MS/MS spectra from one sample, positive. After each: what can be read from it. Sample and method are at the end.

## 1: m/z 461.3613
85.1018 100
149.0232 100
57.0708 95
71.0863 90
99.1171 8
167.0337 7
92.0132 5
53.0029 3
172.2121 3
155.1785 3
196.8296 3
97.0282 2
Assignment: Tentatively CC(C)CCCCCCCCOC(=O)c1ccccc1C(=O)OCCCCCCCC(C)C or a related isomer (C29H48O4, [M+H]+). Retention 52.3 min.
Chance of each structure for C29H48O4 [M+H]+: CC(C)CCCCCCCCOC(=O)c1ccccc1C(=O)OCCCCCCCC(C)C 0.16; 1-O-decyl 2-O-undecyl benzene-1,2-dicarboxylate, CCCCCCCCCCCOC(=O)c1ccccc1C(=O)OCCCCCCCCCC 0.08; CC(C)CCCCCCCCCCOC(=O)c1ccccc1C(=O)OCCCCCC(C)C 0.05; 1-O-decyl 2-O-(9-methyldecyl) benzene-1,2-dicarboxylate, CCCCCCCCCCOC(=O)c1ccccc1C(=O)OCCCCCCCCC(C)C 0.04; 2-O-(8-methylnonyl) 1-O-undecyl benzene-1,2-dicarboxylate, CCCCCCCCCCCOC(=O)c1ccccc1C(=O)OCCCCCCCC(C)C 0.03; none of these 0.64

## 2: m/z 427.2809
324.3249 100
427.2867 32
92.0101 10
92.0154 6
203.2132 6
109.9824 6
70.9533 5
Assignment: Composition C25H40NaO4+; not identified further. Another ion of the same compound would help confirm this. Much of the strong signal is not assigned to this ion. Retention 52.3 min.

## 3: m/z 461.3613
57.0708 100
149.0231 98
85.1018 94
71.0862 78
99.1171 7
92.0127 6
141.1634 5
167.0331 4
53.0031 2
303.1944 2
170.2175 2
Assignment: Tentatively CC(C)CCCCCCCCOC(=O)c1ccccc1C(=O)OCCCCCCCC(C)C or a related isomer (C29H48O4, [M+H]+). Retention 52.6 min.
Chance of each structure for C29H48O4 [M+H]+: CC(C)CCCCCCCCOC(=O)c1ccccc1C(=O)OCCCCCCCC(C)C 0.16; 1-O-decyl 2-O-undecyl benzene-1,2-dicarboxylate, CCCCCCCCCCCOC(=O)c1ccccc1C(=O)OCCCCCCCCCC 0.08; CC(C)CCCCCCCCCCOC(=O)c1ccccc1C(=O)OCCCCCC(C)C 0.05; 1-O-decyl 2-O-(9-methyldecyl) benzene-1,2-dicarboxylate, CCCCCCCCCCOC(=O)c1ccccc1C(=O)OCCCCCCCCC(C)C 0.04; 2-O-(8-methylnonyl) 1-O-undecyl benzene-1,2-dicarboxylate, CCCCCCCCCCCOC(=O)c1ccccc1C(=O)OCCCCCCCC(C)C 0.03; none of these 0.64

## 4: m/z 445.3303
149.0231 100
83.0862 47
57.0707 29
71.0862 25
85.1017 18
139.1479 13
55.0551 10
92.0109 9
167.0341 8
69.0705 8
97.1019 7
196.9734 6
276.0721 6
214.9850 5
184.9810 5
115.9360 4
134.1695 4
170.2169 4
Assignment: C28H45O4+; most likely C28H44O4 as [M+H]+. No structure assigned. Retention 52.5 min.

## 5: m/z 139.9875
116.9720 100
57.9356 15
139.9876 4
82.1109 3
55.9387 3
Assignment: Likely inorganic or metal-containing ion. Retention 52.2 min.

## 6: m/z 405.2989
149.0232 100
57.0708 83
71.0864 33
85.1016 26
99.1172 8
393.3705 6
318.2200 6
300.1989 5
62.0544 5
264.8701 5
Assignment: C25H41O4+; most likely C25H40O4 as [M+H]+. No structure assigned. Retention 52.1 min.
Chance of each structure for C25H40O4 [M+H]+: 1-O-heptyl 2-O-(8-methylnonyl) benzene-1,2-dicarboxylate, CCCCCCCOC(=O)c1ccccc1C(=O)OCCCCCCCC(C)C 0.20; CC(C)CCCCCCCOC(=O)c1ccccc1C(=O)OCCCCC(C)C (in silico) 0.10; CC(C)CCCCCCOC(=O)c1ccccc1C(=O)OCCCCCC(C)C 0.05; CCCCCCCCCCOC(=O)c1ccccc1C(=O)OC(C(C)C)C(C)C 0.04; none of these 0.61

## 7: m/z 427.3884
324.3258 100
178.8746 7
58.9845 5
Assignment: C25H51N2O3+; most likely C25H50N2O3 as [M+H]+. No structure assigned. Retention 52.7 min.
Chance of each structure for C25H50N2O3 [M+H]+: carboxymethyl-dimethyl-[3-(octadecanoylamino)propyl]azanium, CCCCCCCCCCCCCCCCCC(=O)NCCC[N+](C)(C)CC(=O)[O-] 0.33; CC(C)CCCCCCCCCCCCCCC(=O)NCCC[N+](C)(C)CC(=O)[O-] 0.07; none of these 0.60

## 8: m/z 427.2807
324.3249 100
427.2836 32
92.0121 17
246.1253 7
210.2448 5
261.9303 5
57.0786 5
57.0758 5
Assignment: Composition C25H40NaO4+; not identified further. Another ion of the same compound would help confirm this. Much of the strong signal is not assigned to this ion. Retention 52.7 min.

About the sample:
MS platform: Q Exactive
Sample: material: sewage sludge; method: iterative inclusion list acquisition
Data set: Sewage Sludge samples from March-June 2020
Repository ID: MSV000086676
